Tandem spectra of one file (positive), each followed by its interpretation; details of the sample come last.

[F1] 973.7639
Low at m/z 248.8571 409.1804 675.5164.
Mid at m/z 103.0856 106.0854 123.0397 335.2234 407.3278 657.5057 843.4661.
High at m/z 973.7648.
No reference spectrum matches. No confident formula. Low-mass fragments fit 106.0854 C4H12NO2+, 103.0856 C4H11N2O+. Eluted at 22.5 min.

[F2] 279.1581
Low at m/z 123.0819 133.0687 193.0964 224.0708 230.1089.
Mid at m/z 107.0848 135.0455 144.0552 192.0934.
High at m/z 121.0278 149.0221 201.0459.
C16H23O4+; most likely C16H22O4 as [M+H]+. No structure assigned. Eluted at 22.0 min.
Peak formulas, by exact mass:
- m/z 149.0221 C8H5O3+
- m/z 121.0278 C7H5O2+
- m/z 107.0848 C8H11+
Chance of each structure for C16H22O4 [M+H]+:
- Dibutyl phthalate, CCCCOC(=O)c1ccccc1C(=O)OCCCC, p=0.30
- Diisobutyl phthalate, CC(C)COC(=O)c1ccccc1C(=O)OCC(C)C, p=0.04
- none of these, p=0.66

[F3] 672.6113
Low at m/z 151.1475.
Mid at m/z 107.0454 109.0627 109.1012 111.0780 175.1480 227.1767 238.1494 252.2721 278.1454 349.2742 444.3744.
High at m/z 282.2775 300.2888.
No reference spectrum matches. No confident formula. Low-mass fragments fit 151.1475 C11H19+, 109.1012 C8H13+. Eluted at 22.4 min.

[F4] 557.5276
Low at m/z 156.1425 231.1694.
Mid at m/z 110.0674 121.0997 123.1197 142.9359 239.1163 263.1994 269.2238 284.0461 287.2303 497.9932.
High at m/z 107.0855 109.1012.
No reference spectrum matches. Formula candidates: C38H69O2+, score 0.70; C33H69N2O4+, score 0.20. Top candidate: [M+H]+ of C38H68O2. If C38H69O2+: main product ions: 269.2238 C20H29+, 263.1994 C17H27O2+, 109.1012 C8H13+, 107.0855 C8H11+. Eluted at 21.8 min.

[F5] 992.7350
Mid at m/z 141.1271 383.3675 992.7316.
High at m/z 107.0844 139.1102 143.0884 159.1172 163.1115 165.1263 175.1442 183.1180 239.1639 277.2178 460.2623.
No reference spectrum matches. No confident formula. Low-mass fragments fit 159.1172 C12H15+. Eluted at 21.7 min.

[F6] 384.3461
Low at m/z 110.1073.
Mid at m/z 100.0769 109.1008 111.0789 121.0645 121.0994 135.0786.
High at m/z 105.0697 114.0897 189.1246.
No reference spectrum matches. No confident formula. Low-mass fragments fit 109.1008 C8H13+, 105.0697 C8H9+. Eluted at 23.1 min.

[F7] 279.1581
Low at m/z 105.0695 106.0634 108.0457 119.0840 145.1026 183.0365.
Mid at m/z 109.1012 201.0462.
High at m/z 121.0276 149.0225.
Likely Dibutyl phthalate, CCCCOC(=O)c1ccccc1C(=O)OCCCC or a close isomer (C16H22O4, [M+H]+). Class: Benzene and substituted derivatives. Eluted at 24.5 min.
Peak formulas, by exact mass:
- m/z 149.0225 C8H5O3+
- m/z 121.0276 C7H5O2+
- m/z 119.0840 C9H11+
- m/z 109.1012 C8H13+
- m/z 105.0695 C8H9+
Chance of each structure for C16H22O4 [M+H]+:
- Dibutyl phthalate, CCCCOC(=O)c1ccccc1C(=O)OCCCC, p=0.77
- Diisobutyl phthalate, CC(C)COC(=O)c1ccccc1C(=O)OCC(C)C, p=0.07
- none of these, p=0.16

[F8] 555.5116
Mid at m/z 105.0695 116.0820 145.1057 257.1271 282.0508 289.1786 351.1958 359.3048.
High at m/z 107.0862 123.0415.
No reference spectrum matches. No confident formula. Low-mass fragments fit 107.0862 C8H11+, 105.0695 C8H9+. Eluted at 20.8 min.

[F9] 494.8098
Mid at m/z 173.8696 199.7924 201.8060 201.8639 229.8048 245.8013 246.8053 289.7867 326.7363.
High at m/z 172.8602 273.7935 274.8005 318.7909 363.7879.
Likely inorganic or metal-containing ion. Eluted at 27.4 min.

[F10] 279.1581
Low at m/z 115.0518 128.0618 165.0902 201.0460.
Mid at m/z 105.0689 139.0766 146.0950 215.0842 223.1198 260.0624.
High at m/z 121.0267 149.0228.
C16H23O4+; most likely C16H22O4 as [M+H]+. No structure assigned. Eluted at 21.6 min.
Peak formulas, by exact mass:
- m/z 149.0228 C8H5O3+
- m/z 121.0267 C7H5O2+
- m/z 105.0689 C8H9+
Chance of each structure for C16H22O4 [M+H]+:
- Dibutyl phthalate, CCCCOC(=O)c1ccccc1C(=O)OCCCC, p=0.30
- Diisobutyl phthalate, CC(C)COC(=O)c1ccccc1C(=O)OCC(C)C, p=0.06
- none of these, p=0.64

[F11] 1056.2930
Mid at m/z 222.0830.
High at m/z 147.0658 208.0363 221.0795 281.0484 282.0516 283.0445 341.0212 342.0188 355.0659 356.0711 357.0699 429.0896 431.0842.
Likely siloxane background ion. Eluted at 24.7 min.

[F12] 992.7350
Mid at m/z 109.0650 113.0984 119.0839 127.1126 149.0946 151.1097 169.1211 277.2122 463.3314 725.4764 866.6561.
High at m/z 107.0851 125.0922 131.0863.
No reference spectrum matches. No confident formula. Low-mass fragments fit 127.1126 C8H15O+, 107.0851 C8H11+. Eluted at 22.8 min.

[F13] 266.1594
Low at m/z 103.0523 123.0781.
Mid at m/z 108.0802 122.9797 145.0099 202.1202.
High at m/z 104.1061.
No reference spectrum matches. Formula candidates: C11H24NO6+, score 0.52. Losses from the precursor: C6H10O5 to 104.1061. Low-mass fragments fit 104.1061 C5H14NO+. Often a marker: 104.1061 (choline); isomers are possible. Eluted at 27.0 min.

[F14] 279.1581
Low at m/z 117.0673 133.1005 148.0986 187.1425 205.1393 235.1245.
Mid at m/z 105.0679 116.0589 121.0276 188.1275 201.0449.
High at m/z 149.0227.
C16H23O4+; most likely C16H22O4 as [M+H]+. No structure assigned. Eluted at 22.8 min.
Peak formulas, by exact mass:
- m/z 149.0227 C8H5O3+
- m/z 121.0276 C7H5O2+
Chance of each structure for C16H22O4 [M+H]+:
- Dibutyl phthalate, CCCCOC(=O)c1ccccc1C(=O)OCCCC, p=0.30
- Diisobutyl phthalate, CC(C)COC(=O)c1ccccc1C(=O)OCC(C)C, p=0.04
- Octyl hydrogen phthalate, CCCCCCCCOC(=O)c1ccccc1C(=O)O, p=0.03
- none of these, p=0.63

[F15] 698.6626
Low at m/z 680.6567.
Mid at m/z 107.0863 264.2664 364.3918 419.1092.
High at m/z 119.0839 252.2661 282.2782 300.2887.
Tentatively the lipid Cer 43:0;O4 (C43H87NO5, [M+H]+). Eluted at 20.5 min.
Peak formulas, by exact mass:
- m/z 364.3918 C25H50N+
- m/z 300.2887 C18H38NO2+
- m/z 282.2782 C18H36NO+
- m/z 264.2664 C18H34N+
- m/z 252.2661 C17H34N+
- m/z 119.0839 C9H11+
- m/z 107.0863 C8H11+

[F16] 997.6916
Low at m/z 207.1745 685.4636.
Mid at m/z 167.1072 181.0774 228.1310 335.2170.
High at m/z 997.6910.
Tentative composition C57H98NaO12+. Eluted at 26.9 min.
Peak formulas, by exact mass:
- m/z 997.6910 precursor
- m/z 335.2170 C18H32NaO4+
- m/z 207.1745 C14H23O+
- m/z 167.1072 C10H15O2+

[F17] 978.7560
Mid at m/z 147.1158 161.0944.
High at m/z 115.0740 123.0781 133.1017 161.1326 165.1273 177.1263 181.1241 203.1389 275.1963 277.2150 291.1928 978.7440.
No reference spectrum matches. No confident formula. Low-mass fragments fit 161.1326 C12H17+. Eluted at 20.2 min.

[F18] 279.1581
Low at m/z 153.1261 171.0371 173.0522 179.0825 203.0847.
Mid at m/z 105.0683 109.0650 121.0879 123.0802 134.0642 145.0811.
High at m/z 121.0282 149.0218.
C16H23O4+; most likely C16H22O4 as [M+H]+. No structure assigned. Eluted at 26.6 min.
Peak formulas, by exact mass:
- m/z 153.1261 C10H17O+
- m/z 149.0218 C8H5O3+
- m/z 123.0802 C8H11O+
- m/z 121.0282 C7H5O2+
- m/z 109.0650 C7H9O+
- m/z 105.0683 C8H9+
Chance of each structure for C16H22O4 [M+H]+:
- Dibutyl phthalate, CCCCOC(=O)c1ccccc1C(=O)OCCCC, p=0.30
- Diisobutyl phthalate, CC(C)COC(=O)c1ccccc1C(=O)OCC(C)C, p=0.04
- Butyl isobutyl phthalate, CCCCOC(=O)c1ccccc1C(=O)OCC(C)C, p=0.03
- none of these, p=0.63

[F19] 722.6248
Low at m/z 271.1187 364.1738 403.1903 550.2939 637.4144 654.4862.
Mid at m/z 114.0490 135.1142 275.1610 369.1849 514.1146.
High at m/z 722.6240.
Ion formula C42H85NNaO6+; adduct and structure open. Another ion of the same compound would help confirm this. Eluted at 25.5 min.

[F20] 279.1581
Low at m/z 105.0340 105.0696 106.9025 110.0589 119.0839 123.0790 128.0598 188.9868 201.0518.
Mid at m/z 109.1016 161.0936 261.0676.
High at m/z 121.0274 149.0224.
C16H23O4+; most likely C16H22O4 as [M+H]+. No structure assigned. Eluted at 23.5 min.
Peak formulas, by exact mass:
- m/z 149.0224 C8H5O3+
- m/z 123.0790 C8H11O+
- m/z 121.0274 C7H5O2+
- m/z 109.1016 C8H13+
Chance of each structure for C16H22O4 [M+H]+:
- Dibutyl phthalate, CCCCOC(=O)c1ccccc1C(=O)OCCCC, p=0.30
- Diisobutyl phthalate, CC(C)COC(=O)c1ccccc1C(=O)OCC(C)C, p=0.06
- none of these, p=0.64

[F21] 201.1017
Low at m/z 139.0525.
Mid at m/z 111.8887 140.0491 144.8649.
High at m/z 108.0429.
C12H13N2O+; most likely C12H12N2O as [M+H]+. No structure assigned. Eluted at 27.2 min.
Peak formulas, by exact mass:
- m/z 140.0491 C10H6N+ (C2H7NO lost)
- m/z 139.0525 C11H7+ (CH6N2O lost)
- m/z 108.0429 C6H6NO+ (C6H7N lost)
Chance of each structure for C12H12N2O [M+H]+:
- 4,4`-Oxydianiline, Nc1ccc(Oc2ccc(N)cc2)cc1, p=0.32
- none of these, p=0.68

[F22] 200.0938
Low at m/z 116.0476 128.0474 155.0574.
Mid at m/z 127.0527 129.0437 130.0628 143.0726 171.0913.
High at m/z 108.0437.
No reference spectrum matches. No confident formula. Eluted at 27.5 min.

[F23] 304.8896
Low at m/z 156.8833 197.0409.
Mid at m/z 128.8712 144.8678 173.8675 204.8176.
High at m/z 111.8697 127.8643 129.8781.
Likely inorganic or metal-containing ion. Eluted at 27.4 min.

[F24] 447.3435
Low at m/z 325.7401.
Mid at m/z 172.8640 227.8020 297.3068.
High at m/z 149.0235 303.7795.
Ion formula C26H48NaO4+; adduct and structure open. Another ion of the same compound would help confirm this. Some main peaks are unassigned, so the spectrum may be mixed. Eluted at 27.2 min.

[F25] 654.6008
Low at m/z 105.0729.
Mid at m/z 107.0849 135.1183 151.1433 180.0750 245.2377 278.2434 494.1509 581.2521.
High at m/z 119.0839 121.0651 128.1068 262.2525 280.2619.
Tentative composition C40H80NO5+. Eluted at 22.6 min.
Peak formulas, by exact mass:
- m/z 280.2619 C18H34NO+
- m/z 262.2525 C18H32N+
- m/z 121.0651 C8H9O+
- m/z 119.0839 C9H11+
- m/z 107.0849 C8H11+

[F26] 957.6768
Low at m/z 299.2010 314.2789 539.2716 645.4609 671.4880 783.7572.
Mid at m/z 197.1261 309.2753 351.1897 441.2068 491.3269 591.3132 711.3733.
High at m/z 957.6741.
Tentative composition C55H98KO10+. Another ion of the same compound would help confirm this. Eluted at 20.9 min.

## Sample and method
Source: Oldenlandia diffusa
Instrument: 6545 Q-TOF LC/MS
Preparation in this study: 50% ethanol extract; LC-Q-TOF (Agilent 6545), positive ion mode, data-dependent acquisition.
This injection: material: herbal medicine (traditional Chinese medicine) extract; extract: 50% ethanol
Project: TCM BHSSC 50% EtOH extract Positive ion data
